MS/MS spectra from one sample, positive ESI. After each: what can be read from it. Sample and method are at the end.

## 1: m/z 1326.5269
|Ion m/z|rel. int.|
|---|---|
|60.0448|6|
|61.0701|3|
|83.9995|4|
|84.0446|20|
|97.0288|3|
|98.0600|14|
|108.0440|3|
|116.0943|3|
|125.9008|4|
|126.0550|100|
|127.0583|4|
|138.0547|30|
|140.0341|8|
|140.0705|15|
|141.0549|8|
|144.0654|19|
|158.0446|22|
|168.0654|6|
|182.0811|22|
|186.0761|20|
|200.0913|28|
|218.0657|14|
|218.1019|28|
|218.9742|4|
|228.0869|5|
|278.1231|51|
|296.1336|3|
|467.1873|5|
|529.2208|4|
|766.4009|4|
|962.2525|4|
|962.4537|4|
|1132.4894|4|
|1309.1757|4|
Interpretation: Small ions: 144.0654 C6H10NO3+, 140.0341 C6H6NO3+, 84.0446 C4H6NO+, 60.0448 C2H6NO+. No formula scored well. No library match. Elutes at 29 s.

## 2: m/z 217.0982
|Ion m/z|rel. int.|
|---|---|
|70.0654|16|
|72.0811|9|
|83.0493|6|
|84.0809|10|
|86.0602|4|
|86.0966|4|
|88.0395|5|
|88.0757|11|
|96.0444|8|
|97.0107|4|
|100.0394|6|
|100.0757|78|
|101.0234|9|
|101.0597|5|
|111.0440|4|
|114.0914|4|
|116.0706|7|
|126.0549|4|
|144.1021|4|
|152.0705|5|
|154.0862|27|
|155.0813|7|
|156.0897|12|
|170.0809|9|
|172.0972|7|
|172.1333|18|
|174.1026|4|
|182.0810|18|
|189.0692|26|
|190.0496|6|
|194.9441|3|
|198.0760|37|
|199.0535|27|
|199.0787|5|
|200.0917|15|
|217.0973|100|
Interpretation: Small ions: 84.0809 C5H10N+, 70.0654 C4H8N+. No formula scored well. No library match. Elutes at 39 s.

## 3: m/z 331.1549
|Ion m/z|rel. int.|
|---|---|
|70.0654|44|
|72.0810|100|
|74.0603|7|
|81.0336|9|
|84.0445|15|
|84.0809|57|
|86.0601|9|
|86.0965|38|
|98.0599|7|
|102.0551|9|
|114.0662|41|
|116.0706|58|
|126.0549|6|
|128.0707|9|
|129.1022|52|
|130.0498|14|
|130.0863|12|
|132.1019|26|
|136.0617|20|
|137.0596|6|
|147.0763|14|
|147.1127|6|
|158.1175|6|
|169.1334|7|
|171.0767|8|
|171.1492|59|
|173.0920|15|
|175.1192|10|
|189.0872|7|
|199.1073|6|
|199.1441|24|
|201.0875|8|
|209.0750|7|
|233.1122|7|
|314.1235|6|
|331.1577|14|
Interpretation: Small ions: 147.1127 C6H15N2O2+, 147.0763 C5H11N2O3+, 130.0498 C5H8NO3+, 116.0706 C5H10NO2+, 102.0551 C4H8NO2+, 86.0965 C5H12N+, 86.0601 C4H8NO+, 84.0809 C5H10N+, 84.0445 C4H6NO+, 74.0603 C3H8NO+, 72.0810 C4H10N+, 70.0654 C4H8N+. No formula scored well. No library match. Elutes at 23 s.

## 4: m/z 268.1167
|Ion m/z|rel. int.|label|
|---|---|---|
|55.0547|4||
|70.0655|6|C4H8N+|
|72.0810|3||
|83.0495|2||
|84.0446|2||
|84.0809|7|C5H10N+|
|86.0965|4||
|87.0442|3||
|95.0491|3||
|101.0598|7|C5H9O2+|
|104.0342|12|C3H6NO3+|
|110.0712|2||
|116.0707|4||
|120.0445|3||
|120.0805|2||
|123.0441|100|C7H7O2+|
|124.0475|8||
|140.0704|3||
|147.0441|3||
|154.0974|2||
|163.0389|3||
|165.0547|49|C9H9O3+|
|166.0586|6||
|167.0819|3||
|168.0656|14|C8H10NO3+|
|179.1545|3||
|207.1112|2||
|208.0604|3||
|227.1031|2||
|250.0705|3||
|250.1548|2||
|268.1168|25|precursor|
Interpretation: Likely formula C13H17NO5 ([M+H]+, ion C13H18NO5+). Elutes at 36 s.

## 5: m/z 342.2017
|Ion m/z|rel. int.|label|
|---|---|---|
|70.0654|23|C4H8N+|
|72.0812|7|C4H10N+|
|81.0336|4|C5H5O+|
|84.0444|5|C4H6NO+|
|84.0808|20|C5H10N+|
|85.0286|4|C4H5O2+|
|86.0965|15|C5H12N+|
|95.0603|8|C5H7N2+|
|101.0595|4|C5H9O2+|
|102.0551|2||
|107.0492|9|C7H7O+|
|110.0713|52|C5H8N3+|
|112.0867|6|C5H10N3+|
|113.0599|5|C6H9O2+|
|114.0663|2|C4H8N3O+|
|114.0914|5|C6H12NO+|
|116.0706|16|C5H10NO2+|
|118.0860|4|C5H12NO2+|
|125.0709|5|C6H9N2O+|
|129.1022|2||
|130.0863|4|C6H12NO2+|
|140.0696|4|C7H10NO2+|
|143.1180|3|C7H15N2O+|
|151.0392|7|C8H7O3+|
|156.0768|21|C6H10N3O2+|
|168.0647|2||
|183.1128|8|C9H15N2O2+|
|196.0601|2||
|200.1395|5|C9H18N3O2+|
|211.1075|4|C10H15N2O3+|
|225.1230|8|C11H17N2O3+|
|228.1346|5|C10H18N3O3+|
|296.1961|26|C15H26N3O3+ (loss of CH2O2)|
|297.1997|5||
|324.1072|2||
|342.2029|100|precursor|
Interpretation: Likely formula C16H27N3O5 ([M+H]+, ion C16H28N3O5+). Likely class: Carboxylic acids and derivatives. A better scan would help confirm this. Elutes at 44 s.
Chance of each structure for C16H27N3O5 [M+H]+: 7% CCC(C)C(NC(=O)C1CC(O)CN1C(=O)C1CCCN1)C(=O)O (in silico); 4% CC(C)CC(NC(=O)C1CC(O)CN1C(=O)C1CCCN1)C(=O)O (in silico); 89% something else

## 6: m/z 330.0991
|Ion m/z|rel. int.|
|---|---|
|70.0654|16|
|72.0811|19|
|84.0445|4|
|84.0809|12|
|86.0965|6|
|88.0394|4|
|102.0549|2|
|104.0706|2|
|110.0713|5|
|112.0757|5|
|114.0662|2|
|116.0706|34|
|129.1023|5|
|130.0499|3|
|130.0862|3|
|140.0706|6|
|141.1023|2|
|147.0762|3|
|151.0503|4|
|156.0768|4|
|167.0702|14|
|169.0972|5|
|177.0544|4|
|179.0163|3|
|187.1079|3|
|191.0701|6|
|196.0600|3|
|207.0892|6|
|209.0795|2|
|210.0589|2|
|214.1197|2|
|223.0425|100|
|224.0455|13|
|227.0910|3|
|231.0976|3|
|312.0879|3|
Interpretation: Small ions: 116.0706 C5H10NO2+, 86.0965 C5H12N+, 84.0809 C5H10N+, 72.0811 C4H10N+, 70.0654 C4H8N+. No formula scored well. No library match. Elutes at 28 s.

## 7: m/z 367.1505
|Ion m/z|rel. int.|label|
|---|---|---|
|70.0655|36|C4H8N+|
|72.0810|13|C4H10N+|
|81.0338|9|C5H5O+|
|84.0445|17|C4H6NO+|
|84.0810|100|C5H10N+|
|85.0285|10|C4H5O2+|
|86.0965|22|C5H12N+|
|102.0550|8|C4H8NO2+|
|110.0714|29||
|116.0707|14|C5H10NO2+|
|120.0809|26|C8H10N+|
|129.1022|11|C6H13N2O+|
|130.0500|10|C5H8NO3+|
|130.0863|52|C6H12NO2+|
|136.0759|38|C8H10NO+|
|140.0694|8||
|141.0656|16|C6H9N2O2+|
|146.0600|19|C9H8NO+|
|159.0766|15|C6H11N2O3+|
|165.0545|16|C9H9O3+|
|166.0864|14|C9H12NO2+|
|182.0811|31|C9H12NO3+|
|187.0717|10|C7H11N2O4+|
|188.0707|99|C11H10NO2+|
|189.0742|12||
|205.0975|40|C11H13N2O2+|
|207.1133|8|C11H15N2O2+|
|223.1556|20|C13H21NO2+•|
|224.1035|10||
|230.0813|27|C13H12NO3+|
|238.1263|29||
|239.1028|9|C11H15N2O4+|
|247.1080|10|C13H15N2O3+|
|251.1509|15|C14H21NO3+•|
|350.1254|12|C17H20NO7+ (loss of NH3)|
|367.1510|20|precursor|
Interpretation: [M+H]+ of C17H22N2O7; a weak lead is 1-beta-D-Glucopyranosyl-L-tryptophan, NC(Cc1cn(C2OC(CO)C(O)C(O)C2O)c2ccccc12)C(=O)O or something close to it. A better scan would help confirm this. Elutes at 33 s.
Chance of each structure for C17H22N2O7 [M+H]+: 30% Tryptophan 2-C-mannoside, NC(Cc1c(C2OC(CO)C(O)C(O)C2O)[nH]c2ccccc12)C(=O)O; 10% 1-beta-D-Glucopyranosyl-L-tryptophan, NC(Cc1cn(C2OC(CO)C(O)C(O)C2O)c2ccccc12)C(=O)O; 6% O=C(O)C1Cc2c([nH]c3ccccc23)C(C(O)C(O)C(O)C(O)CO)N1; 3% NC(Cc1c[nH]c2ccccc12)C(=O)OC1C(O)OC(CO)C(O)C1O; 51% something else

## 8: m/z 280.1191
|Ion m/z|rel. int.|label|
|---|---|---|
|55.0547|11|C4H7+|
|56.0500|8|C3H6N+|
|61.0111|22||
|70.0655|24|C4H8N+|
|72.0811|14|C4H10N+|
|84.0445|10|C4H6NO+|
|84.0809|82|C5H10N+|
|86.0965|21|C5H12N+|
|91.0212|22||
|96.0444|8|C5H6NO+|
|100.0757|21|C5H10NO+|
|101.0597|54|C5H9O2+|
|103.0212|8||
|110.0600|8|C6H8NO+|
|112.0506|9||
|112.0757|17|C6H10NO+|
|116.0707|8|C5H10NO2+|
|118.0862|51|C5H12NO2+|
|120.0808|21|C8H10N+|
|127.0212|27||
|129.1022|8||
|130.0863|59|C6H12NO2+|
|142.0864|12|C7H12NO2+|
|145.0318|11||
|150.0915|11|C9H12NO+|
|151.1230|12||
|152.0563|8|C4H10NO5+|
|160.0969|12|C7H14NO3+|
|163.0423|54||
|178.0861|10|C10H12NO2+|
|190.1073|9||
|196.0966|28|C10H14NO3+ (loss of C4H4O2)|
|235.1803|8||
|244.0999|32||
|262.1080|11|C14H16NO4+ (loss of H2O)|
|280.1201|100|precursor|
Interpretation: Best ion formula, uncertain: C14H18NO5+. A better scan would help confirm this. Elutes at 27 s.

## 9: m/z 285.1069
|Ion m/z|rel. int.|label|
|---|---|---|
|70.0655|93|C4H8N+|
|72.0811|18|C4H10N+|
|84.0445|12|C4H6NO+|
|84.0809|40|C5H10N+|
|86.0965|20|C5H12N+|
|98.0601|36|C5H8NO+|
|110.0713|23||
|112.0758|20|C6H10NO+|
|116.0706|37|C5H10NO2+|
|136.0758|18|C8H10NO+|
|140.0705|23|C7H10NO2+|
|152.0704|13|C8H10NO2+|
|164.0820|24||
|173.0923|9|C7H13N2O3+|
|176.0707|11|C10H10NO2+|
|180.0656|52|C9H10NO3+|
|182.0811|38|C9H12NO3+|
|183.0752|16||
|183.1494|14||
|189.0330|18||
|207.0766|23|C10H11N2O3+ (loss of C2H6O3)|
|208.0606|100|C10H10NO4+ (loss of C2H7NO2)|
|209.0642|11||
|209.0917|9|C10H13N2O3+ (loss of C2H4O3)|
|210.0876|59|C11H14O4+•|
|215.1389|9||
|222.0762|36|C11H12NO4+ (loss of CH5NO2)|
|225.0871|40|C10H13N2O4+ (loss of C2H4O2)|
|232.0607|36|C12H10NO4+ (loss of 2 H2O + NH3)|
|238.1551|27||
|249.0873|9|C12H13N2O4+ (loss of 2 H2O)|
|250.0707|85|C12H12NO5+ (loss of H2O + NH3)|
|251.0750|12||
|254.0771|37||
|268.0819|9|C12H14NO6+ (loss of NH3)|
|285.1083|15|precursor|
Interpretation: Best ion formula, uncertain: C12H17N2O6+. Elutes at 32 s.

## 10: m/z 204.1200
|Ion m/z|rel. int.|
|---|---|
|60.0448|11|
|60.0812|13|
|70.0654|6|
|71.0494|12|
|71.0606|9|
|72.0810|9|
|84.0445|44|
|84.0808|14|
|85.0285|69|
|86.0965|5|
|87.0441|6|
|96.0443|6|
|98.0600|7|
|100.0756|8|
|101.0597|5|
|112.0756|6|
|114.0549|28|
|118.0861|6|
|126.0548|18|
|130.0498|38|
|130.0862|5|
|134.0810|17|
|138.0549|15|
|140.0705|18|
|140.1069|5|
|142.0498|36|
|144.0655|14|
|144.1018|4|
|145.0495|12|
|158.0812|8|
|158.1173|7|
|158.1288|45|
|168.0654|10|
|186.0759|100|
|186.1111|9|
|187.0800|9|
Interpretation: Small ions: 144.0655 C6H10NO3+, 134.0810 C5H12NO3+, 130.0498 C5H8NO3+, 60.0812 C3H10N+. No formula scored well. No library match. Elutes at 21 s.

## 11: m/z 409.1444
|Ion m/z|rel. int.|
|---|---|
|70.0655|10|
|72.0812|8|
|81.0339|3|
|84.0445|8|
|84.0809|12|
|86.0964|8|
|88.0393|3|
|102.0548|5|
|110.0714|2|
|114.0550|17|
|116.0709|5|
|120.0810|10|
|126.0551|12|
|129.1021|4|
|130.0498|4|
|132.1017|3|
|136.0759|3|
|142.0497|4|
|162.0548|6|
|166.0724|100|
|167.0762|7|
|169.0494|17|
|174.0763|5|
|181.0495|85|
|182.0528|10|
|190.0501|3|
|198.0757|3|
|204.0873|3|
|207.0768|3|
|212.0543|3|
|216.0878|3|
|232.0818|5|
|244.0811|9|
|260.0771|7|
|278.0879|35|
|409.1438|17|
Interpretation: Small ions: 120.0810 C8H10N+, 114.0550 C5H8NO2+, 86.0964 C5H12N+, 84.0809 C5H10N+, 84.0445 C4H6NO+, 72.0812 C4H10N+, 70.0655 C4H8N+. No formula scored well. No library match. Elutes at 39 s.

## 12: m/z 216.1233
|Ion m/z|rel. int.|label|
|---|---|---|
|56.0499|15|C3H6N+|
|70.0654|70|C4H8N+|
|72.0811|29|C4H10N+|
|74.0603|25|C3H8NO+|
|84.0445|18|C4H6NO+|
|84.0809|58|C5H10N+|
|86.0602|26|C4H8NO+|
|98.0601|28|C5H8NO+|
|99.0441|16|C5H7O2+|
|100.0757|41|C5H10NO+|
|101.0598|44|C5H9O2+|
|109.0760|17||
|112.0756|17|C6H10NO+|
|114.0548|26|C5H8NO2+|
|114.0660|29||
|114.0914|16|C6H12NO+|
|115.0867|20||
|116.0706|65|C5H10NO2+|
|119.0190|34||
|128.0706|29|C6H10NO2+ (loss of C4H8O2)|
|130.0864|15|C6H12NO2+ (loss of C4H6O2)|
|131.0189|21||
|143.0188|16||
|145.0346|44||
|149.0294|15||
|154.0863|32|C8H12NO2+ (loss of C2H6O2)|
|157.0971|20||
|158.0812|57|C7H12NO3+ (loss of C3H6O)|
|170.0299|24||
|172.0968|29|C8H14NO3+ (loss of C2H4O)|
|175.1194|16||
|186.0877|23||
|199.0214|55||
|199.1071|36||
|200.1039|17||
|216.1230|100|precursor|
Interpretation: Likely formula C10H17NO4 ([M+H]+, ion C10H18NO4+). Elutes at 19 s.

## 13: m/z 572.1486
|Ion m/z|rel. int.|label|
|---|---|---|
|70.0654|11|C4H8N+|
|81.0337|44|C5H5O+|
|84.0809|8|C5H10N+|
|86.0964|5|C5H12N+|
|110.0713|2||
|116.0704|7|C5H10NO2+|
|127.0498|2||
|129.1018|5|C6H13N2O+|
|152.0568|100|C5H6N5O+|
|153.0611|3||
|207.0771|2||
|346.1386|2||
Interpretation: [M+H]+ of C20H26N7O11P; a weak lead is Cc1cn(C2CC(O)C(COP(=O)(O)OC3CC(n4cnc5c(=O)[nH]c(N)nc54)OC3CO)O2)c(=O)[nH]c1=O or something close to it. Likely class: Pyrimidine nucleotides. Elutes at 37 s.
Chance of each structure for C20H26N7O11P [M+H]+: 14% Cc1cn(C2CC(O)C(COP(=O)(O)OC3CC(n4cnc5c(=O)[nH]c(N)nc54)OC3CO)O2)c(=O)[nH]c1=O; 13% Cc1cn(C2CC(OP(=O)(O)OCC3OC(n4cnc5c(=O)[nH]c(N)nc54)CC3O)C(CO)O2)c(=O)[nH]c1=O; 73% something else

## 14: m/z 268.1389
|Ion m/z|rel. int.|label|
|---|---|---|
|84.0809|8|C5H10N+|
|86.0965|8|C5H12N+|
|110.0712|6|C5H8N3+|
|117.0546|3||
|130.0862|3||
|132.1019|7|C6H14NO2+|
|136.0617|100|C5H6N5+|
|137.0457|84|C5H5N4O+|
|138.0496|3||
|140.0705|3||
|150.0550|4||
|152.0567|89|C5H6N5O+|
|153.0410|9|C5H5N4O2+|
|153.0609|4||
|197.0555|16|C6H7N5O3+•|
|208.0723|2||
|250.0830|2||
Interpretation: Likely formula C11H17N5O3 ([M+H]+, ion C11H18N5O3+). Likely class: Carboxylic acids and derivatives. Elutes at 23 s.

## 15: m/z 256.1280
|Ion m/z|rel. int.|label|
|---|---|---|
|70.0655|9|C4H8N+|
|83.0605|6|C4H7N2+|
|84.0809|14|C5H10N+|
|86.0602|5|C4H8NO+|
|97.0285|11|C5H5O2+|
|97.0760|7|C5H9N2+|
|101.0597|6|C5H9O2+|
|108.0444|5|C6H6NO+|
|110.0714|6|C5H8N3+|
|114.0550|38|C5H8NO2+|
|123.0552|13|C6H7N2O+|
|125.0709|13|C6H9N2O+|
|126.0549|10|C6H8NO2+|
|127.0501|5|C5H7N2O2+|
|127.0864|5|C6H11N2O+|
|139.0501|17|C6H7N2O2+|
|141.0656|4|C6H9N2O2+|
|150.0662|4|C7H8N3O+|
|152.0707|8|C8H10NO2+|
|155.0815|100|C7H11N2O2+|
|156.0291|9|C6H6NO4+|
|156.0865|7||
|166.0491|4|C8H8NO3+ (loss of C3H10N2O)|
|180.0654|10|C9H10NO3+ (loss of C2H8N2O)|
|192.0650|4|C10H10NO3+ (loss of CH8N2O)|
|194.0807|5|C10H12NO3+ (loss of CH6N2O)|
|196.0717|41|C8H10N3O3+ (loss of C3H8O)|
|197.0922|5|C9H13N2O3+ (loss of C2H5NO)|
|210.0882|26|C9H12N3O3+ (loss of C2H6O)|
|220.0608|5||
|222.0763|8||
|238.0701|7||
|238.1055|5||
|239.1041|5|C11H15N2O4+ (loss of NH3)|
|240.0866|8||
|256.1266|27|precursor|
Interpretation: Best ion formula, uncertain: C11H18N3O4+. Likely class: Carboxylic acids and derivatives. A better scan would help confirm this. Elutes at 23 s.

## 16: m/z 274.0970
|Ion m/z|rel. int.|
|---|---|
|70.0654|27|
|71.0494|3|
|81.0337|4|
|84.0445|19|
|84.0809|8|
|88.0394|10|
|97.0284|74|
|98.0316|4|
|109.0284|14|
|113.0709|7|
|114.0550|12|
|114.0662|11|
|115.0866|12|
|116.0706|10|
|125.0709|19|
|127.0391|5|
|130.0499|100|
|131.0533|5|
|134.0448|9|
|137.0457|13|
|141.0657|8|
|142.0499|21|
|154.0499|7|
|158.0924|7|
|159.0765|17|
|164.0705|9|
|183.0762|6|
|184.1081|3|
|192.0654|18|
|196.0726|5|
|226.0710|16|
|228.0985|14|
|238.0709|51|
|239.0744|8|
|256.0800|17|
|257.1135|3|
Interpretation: Small ions: 142.0499 C6H8NO3+, 141.0657 C6H9N2O2+, 130.0499 C5H8NO3+, 116.0706 C5H10NO2+, 115.0866 C5H11N2O+, 114.0550 C5H8NO2+, 113.0709 C5H9N2O+, 88.0394 C3H6NO2+, 84.0809 C5H10N+, 84.0445 C4H6NO+, 70.0654 C4H8N+. No formula scored well. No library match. Elutes at 22 s.

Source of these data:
Organism: Mus musculus
Acquired on: Q Exactive
Preparation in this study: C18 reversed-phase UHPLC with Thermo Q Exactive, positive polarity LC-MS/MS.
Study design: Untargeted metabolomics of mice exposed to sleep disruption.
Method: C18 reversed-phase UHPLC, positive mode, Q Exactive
Strain: C57BL/6N
Treatment: sleep disruption (group not specified)
Data set: ONR MouseStudy
Repository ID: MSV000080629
